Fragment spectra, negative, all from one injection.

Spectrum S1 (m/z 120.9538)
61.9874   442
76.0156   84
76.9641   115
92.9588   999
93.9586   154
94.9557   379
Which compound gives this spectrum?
Likely inorganic or metal-containing ion. RT = 7.6 min Collision energy 40.

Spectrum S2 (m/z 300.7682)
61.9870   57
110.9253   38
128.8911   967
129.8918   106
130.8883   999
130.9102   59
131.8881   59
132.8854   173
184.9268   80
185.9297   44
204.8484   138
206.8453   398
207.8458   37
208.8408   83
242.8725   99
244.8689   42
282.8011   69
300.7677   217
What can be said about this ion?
Likely inorganic or metal-containing ion. RT = 7.6 min Collision energy 40.

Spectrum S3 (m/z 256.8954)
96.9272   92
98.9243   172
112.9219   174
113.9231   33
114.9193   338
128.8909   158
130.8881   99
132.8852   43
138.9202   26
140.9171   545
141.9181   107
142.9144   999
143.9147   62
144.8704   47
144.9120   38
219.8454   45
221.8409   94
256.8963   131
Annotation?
Likely inorganic or metal-containing ion. RT = 7.6 min Collision energy 40.

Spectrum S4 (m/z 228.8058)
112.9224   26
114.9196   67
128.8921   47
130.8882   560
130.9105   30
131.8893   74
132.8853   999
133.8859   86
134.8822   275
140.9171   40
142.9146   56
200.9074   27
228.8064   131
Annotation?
Likely inorganic or metal-containing ion. RT = 7.6 min Collision energy 40.

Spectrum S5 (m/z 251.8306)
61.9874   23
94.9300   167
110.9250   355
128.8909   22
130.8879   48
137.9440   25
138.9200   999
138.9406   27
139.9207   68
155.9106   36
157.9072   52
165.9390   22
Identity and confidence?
Likely inorganic or metal-containing ion. RT = 7.6 min Collision energy 40.

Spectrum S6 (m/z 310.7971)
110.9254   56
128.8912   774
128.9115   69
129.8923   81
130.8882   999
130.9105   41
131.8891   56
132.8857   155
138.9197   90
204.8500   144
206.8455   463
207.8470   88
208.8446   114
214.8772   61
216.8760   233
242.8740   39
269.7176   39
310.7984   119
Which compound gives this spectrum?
Likely inorganic or metal-containing ion. RT = 7.6 min Collision energy 40.

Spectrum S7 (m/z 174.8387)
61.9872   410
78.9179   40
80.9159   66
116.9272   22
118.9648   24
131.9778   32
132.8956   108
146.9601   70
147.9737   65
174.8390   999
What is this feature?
Likely inorganic or metal-containing ion. RT = 7.6 min Collision energy 40.

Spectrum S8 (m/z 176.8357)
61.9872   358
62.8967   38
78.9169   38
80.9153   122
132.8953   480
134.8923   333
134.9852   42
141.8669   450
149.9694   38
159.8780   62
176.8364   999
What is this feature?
Likely inorganic or metal-containing ion. RT = 7.6 min Collision energy 40.

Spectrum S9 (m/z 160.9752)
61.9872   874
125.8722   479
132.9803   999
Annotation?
Likely inorganic or metal-containing ion. The spectrum may be mixed. RT = 7.6 min Collision energy 40.

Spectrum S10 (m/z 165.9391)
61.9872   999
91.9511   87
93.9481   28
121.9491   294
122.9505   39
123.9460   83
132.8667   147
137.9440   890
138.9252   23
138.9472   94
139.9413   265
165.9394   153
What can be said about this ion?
Likely inorganic or metal-containing ion. RT = 7.6 min Collision energy 40.

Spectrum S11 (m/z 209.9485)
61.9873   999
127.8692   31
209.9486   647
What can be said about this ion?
Likely inorganic or metal-containing ion. This scan alone may not settle the call. RT = 7.6 min Collision energy 40.

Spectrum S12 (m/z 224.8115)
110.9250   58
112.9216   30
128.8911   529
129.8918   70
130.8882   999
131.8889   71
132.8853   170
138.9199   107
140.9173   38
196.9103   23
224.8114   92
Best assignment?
Likely inorganic or metal-containing ion. RT = 7.6 min Collision energy 40.

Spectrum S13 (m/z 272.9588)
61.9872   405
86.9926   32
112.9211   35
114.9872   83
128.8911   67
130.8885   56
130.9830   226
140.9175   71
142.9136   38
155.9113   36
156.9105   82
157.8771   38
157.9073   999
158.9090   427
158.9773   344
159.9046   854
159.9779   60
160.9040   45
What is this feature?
Likely inorganic or metal-containing ion. The spectrum may be mixed. RT = 7.6 min Collision energy 40.

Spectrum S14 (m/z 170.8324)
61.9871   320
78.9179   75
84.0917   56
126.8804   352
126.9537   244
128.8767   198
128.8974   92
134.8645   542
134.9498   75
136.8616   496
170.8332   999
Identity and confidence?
Likely inorganic or metal-containing ion. RT = 7.6 min Collision energy 40.

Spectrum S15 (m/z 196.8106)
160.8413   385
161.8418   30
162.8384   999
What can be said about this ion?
Likely inorganic or metal-containing ion. RT = 7.6 min Collision energy 40.

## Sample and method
Source: Homo sapiens
MS platform: Thermo Q Exactive HF-X Orbitrap
Sample: strain: SNU-668 Erastin-resistant; genotype: non-targeting control shRNA; method: negative ion mode; material: gastric cancer cells; treatment: Control
Study: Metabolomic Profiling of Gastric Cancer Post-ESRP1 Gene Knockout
